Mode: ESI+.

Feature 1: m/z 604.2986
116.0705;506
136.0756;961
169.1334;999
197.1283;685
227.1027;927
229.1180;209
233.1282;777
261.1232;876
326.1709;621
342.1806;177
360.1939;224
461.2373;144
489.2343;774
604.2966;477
Likely beta-casochemotide-1, CC(C)C(NC(=O)C1CCCN1C(=O)C(N)Cc1ccc(O)cc1)C(=O)NC(CCC(=O)O)C(=O)N1CCCC1C(=O)O or a close isomer (C29H41N5O9, [M+H]+). Estimated probability 0.79. RT 2.0 min.
Chance of each structure for C29H41N5O9 [M+H]+: beta-casochemotide-1, CC(C)C(NC(=O)C1CCCN1C(=O)C(N)Cc1ccc(O)cc1)C(=O)NC(CCC(=O)O)C(=O)N1CCCC1C(=O)O 0.79; not listed 0.21
Annotated peaks: 604.2966 C29H42N5O9+ precursor; 489.2343 C24H33N4O7+ loss of C5H9NO2; 461.2373 C23H33N4O6+ loss of C6H9NO3; 342.1806 C19H24N3O3+; 326.1709 C15H24N3O5+; 261.1232 C14H17N2O3+; 233.1282 C13H17N2O2+; 229.1180 C10H17N2O4+; 227.1027 C10H15N2O4+; 197.1283 C10H17N2O2+; 169.1334 C9H17N2O+; 136.0756 C8H10NO+; 116.0705 C5H10NO2+

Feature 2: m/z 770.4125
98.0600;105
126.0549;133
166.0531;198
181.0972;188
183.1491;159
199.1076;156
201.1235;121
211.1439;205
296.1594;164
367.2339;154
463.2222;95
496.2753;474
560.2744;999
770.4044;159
Low-mass fragments fit 126.0549 C6H8NO2+, 98.0600 C5H8NO+. RT 2.0 min.

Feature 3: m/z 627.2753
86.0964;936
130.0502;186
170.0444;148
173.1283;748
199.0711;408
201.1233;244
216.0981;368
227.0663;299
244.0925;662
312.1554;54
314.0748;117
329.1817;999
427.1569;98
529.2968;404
Ion C23H44N6O12P+, likely [M+H]+ of C23H43N6O12P; structure open. Estimated probability 0.74. RT 1.9 min.
Annotated peaks: 529.2968 C23H41N6O8+ loss of H3PO4; 314.0748 C8H17N3O8P+; 244.0925 C9H14N3O5+; 216.0981 C8H14N3O4+; 173.1283 C8H17N2O2+; 130.0502 C5H8NO3+; 86.0964 C5H12N+

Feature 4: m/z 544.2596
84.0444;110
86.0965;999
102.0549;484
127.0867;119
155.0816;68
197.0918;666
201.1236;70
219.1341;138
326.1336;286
Ion C23H38N5O10+, likely [M+H]+ of C23H37N5O10; structure open. Estimated probability 0.71. RT 2.1 min.
Annotated peaks: 326.1336 C14H20N3O6+; 219.1341 C9H19N2O4+; 201.1236 C9H17N2O3+; 197.0918 C9H13N2O3+; 155.0816 C7H11N2O2+; 127.0867 C6H11N2O+; 102.0549 C4H8NO2+; 86.0965 C5H12N+; 84.0444 C4H6NO+

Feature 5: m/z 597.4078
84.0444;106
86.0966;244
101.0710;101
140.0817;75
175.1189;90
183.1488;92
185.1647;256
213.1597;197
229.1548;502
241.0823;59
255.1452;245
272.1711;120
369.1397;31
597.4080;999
Low-mass fragments fit 140.0817 C6H10N3O+, 101.0710 C4H9N2O+, 86.0966 C5H12N+, 84.0444 C4H6NO+. Possible markers: 86.0966 (leucine or isoleucine immonium), 84.0444 (glutamate or glutamine fragment). RT 1.9 min.

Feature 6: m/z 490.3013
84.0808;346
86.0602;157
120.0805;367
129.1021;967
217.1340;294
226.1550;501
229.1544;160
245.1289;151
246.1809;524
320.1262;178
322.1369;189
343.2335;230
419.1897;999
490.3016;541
Low-mass fragments fit 120.0805 C8H10N+, 86.0602 C4H8NO+, 84.0808 C5H10N+. Possible markers: 120.0805 (phenylalanine immonium), 84.0808 (lysine or pipecolate immonium). RT 2.1 min.

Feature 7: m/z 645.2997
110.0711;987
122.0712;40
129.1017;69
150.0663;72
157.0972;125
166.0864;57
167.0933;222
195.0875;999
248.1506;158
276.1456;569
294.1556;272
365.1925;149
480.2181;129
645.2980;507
Low-mass fragments fit 157.0972 C7H13N2O2+, 110.0711 C5H8N3+. Possible markers: 110.0711 (histidine immonium). RT 2.0 min.

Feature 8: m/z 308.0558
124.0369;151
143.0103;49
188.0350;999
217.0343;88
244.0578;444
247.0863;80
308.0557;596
Best ion formula, uncertain: C12H15NNaO5S+. Estimated probability 0.65. RT 2.1 min.
Chance of each structure for C12H15NO5S [M+Na]+: CS(=O)CCC(NC(=O)c1ccccc1O)C(=O)O (in silico) 0.06; [C-]#[N+]C(C=C(C=O)OC(=O)CCSC)C(=O)OCC 0.04; not listed 0.90
Annotated peaks: 308.0557 C12H15NNaO5S+ precursor; 244.0578 C11H11NNaO4+ loss of CH4OS; 143.0103 C7H4NaO2+ loss of C5H11NO3S; 124.0369 C4H7NNaO2+ loss of C8H8O3S

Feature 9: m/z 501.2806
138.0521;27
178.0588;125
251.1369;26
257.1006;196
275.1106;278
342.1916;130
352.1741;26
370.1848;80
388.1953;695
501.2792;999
Best ion formula, uncertain: C23H38N6NaO5+. Estimated probability 0.66. RT 2.0 min.
Annotated peaks: 501.2792 C23H38N6NaO5+ precursor; 388.1953 C17H27N5NaO4+ loss of C6H11NO; 370.1848 C17H25N5NaO3+ loss of C6H13NO2; 257.1006 C11H14N4NaO2+; 178.0588 C6H9N3NaO2+

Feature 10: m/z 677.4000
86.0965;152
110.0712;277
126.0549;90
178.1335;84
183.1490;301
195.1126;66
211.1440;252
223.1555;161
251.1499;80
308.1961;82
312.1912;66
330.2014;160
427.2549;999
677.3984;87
Low-mass fragments fit 126.0549 C6H8NO2+, 110.0712 C5H8N3+, 86.0965 C5H12N+. Possible markers: 110.0712 (histidine immonium), 86.0965 (leucine or isoleucine immonium). RT 2.1 min.

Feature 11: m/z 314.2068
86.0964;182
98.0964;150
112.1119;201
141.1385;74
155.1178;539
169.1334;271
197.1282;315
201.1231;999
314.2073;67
Ion C15H28N3O4+, likely [M+H]+ of C15H27N3O4; structure open. Estimated probability 0.71. RT 2.1 min.
Annotated peaks: 314.2073 C15H28N3O4+ precursor; 201.1231 C9H17N2O3+ loss of C6H11NO; 197.1282 C10H17N2O2+ loss of C5H11NO2; 169.1334 C9H17N2O+ loss of C6H11NO3; 155.1178 C8H15N2O+ loss of C7H13NO3; 141.1385 C8H17N2+ loss of C7H11NO4; 112.1119 C7H14N+; 98.0964 C6H12N+; 86.0964 C5H12N+

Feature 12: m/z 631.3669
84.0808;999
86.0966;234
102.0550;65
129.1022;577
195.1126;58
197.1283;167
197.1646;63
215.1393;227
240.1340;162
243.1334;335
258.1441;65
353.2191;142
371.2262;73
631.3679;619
Low-mass fragments fit 129.1022 C6H13N2O+, 102.0550 C4H8NO2+, 86.0966 C5H12N+, 84.0808 C5H10N+. Possible markers: 86.0966 (leucine or isoleucine immonium), 84.0808 (lysine or pipecolate immonium). RT 2.1 min.

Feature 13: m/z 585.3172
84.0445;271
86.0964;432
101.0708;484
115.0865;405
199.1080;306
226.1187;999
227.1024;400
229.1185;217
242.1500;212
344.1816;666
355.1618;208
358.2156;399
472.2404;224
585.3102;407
Low-mass fragments fit 115.0865 C5H11N2O+, 101.0708 C4H9N2O+, 86.0964 C5H12N+, 84.0445 C4H6NO+. Possible markers: 86.0964 (leucine or isoleucine immonium), 84.0445 (glutamate or glutamine fragment). Candidate ion formulas, none certain: C32H45N2O8+ (score 0.24, explains 91%). RT 2.0 min.

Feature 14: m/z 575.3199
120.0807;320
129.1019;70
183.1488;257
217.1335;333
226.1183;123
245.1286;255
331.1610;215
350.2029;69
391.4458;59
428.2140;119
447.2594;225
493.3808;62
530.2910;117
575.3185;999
Low-mass fragments fit 120.0807 C8H10N+. Possible markers: 120.0807 (phenylalanine immonium). RT 2.0 min.

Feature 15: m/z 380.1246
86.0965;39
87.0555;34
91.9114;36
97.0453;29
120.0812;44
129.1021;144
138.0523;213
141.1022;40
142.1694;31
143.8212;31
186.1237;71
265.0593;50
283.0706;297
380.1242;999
Low-mass fragments fit 141.1022 C7H13N2O+, 129.1021 C6H13N2O+, 120.0812 C8H10N+, 87.0555 C3H7N2O+, 86.0965 C5H12N+. Candidate ion formulas, none certain: C20H18N3O5+ (score 0.36, explains 70%). RT 2.0 min.

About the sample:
Species: Pseudomonas
Acquired on: Q Exactive
Preparation in this study: Crude Pseudomonas extract fractionated by SPE (20-100%) and numbered chromatographic fractions; LC-MS/MS on a Q Exactive.
Study: Fractions Pseudomonas
